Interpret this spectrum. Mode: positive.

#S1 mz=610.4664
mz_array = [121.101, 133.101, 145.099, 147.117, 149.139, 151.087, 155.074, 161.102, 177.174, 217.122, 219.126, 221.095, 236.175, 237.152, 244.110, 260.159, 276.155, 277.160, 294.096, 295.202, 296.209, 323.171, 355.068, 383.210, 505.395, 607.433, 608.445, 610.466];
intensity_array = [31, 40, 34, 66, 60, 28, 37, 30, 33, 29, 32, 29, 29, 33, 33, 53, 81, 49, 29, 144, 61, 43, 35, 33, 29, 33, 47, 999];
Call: Ion C33H65NNaO7+, likely [M+Na]+ of C33H65NO7; structure open. This ion alone may not settle the call. Estimated probability 0.79. Retention time: 8.6 min.
Assigned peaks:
- m/z 121.101 C9H13+
- m/z 133.101 C10H13+
- m/z 147.117 C11H15+
- m/z 155.074 C11H9N+•
- m/z 217.122 C14H17O2+
- m/z 219.126 C13H17NO2+•
- m/z 237.152 C17H19N+•
- m/z 296.209 C13H30NO6+
- m/z 610.466 C33H65NNaO7+ (precursor)

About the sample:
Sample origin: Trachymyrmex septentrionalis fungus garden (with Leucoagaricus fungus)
MS platform: maXis
Run details: material: fungus garden; method: UPLC C18 reversed phase, maXis Q-TOF, ESI positive; latitude and longitude as deposited: 34.58 N, 78.45 W; extract: dichloromethane-methanol 2:1; setting: North Carolina (colony collection site); health: healthy
Data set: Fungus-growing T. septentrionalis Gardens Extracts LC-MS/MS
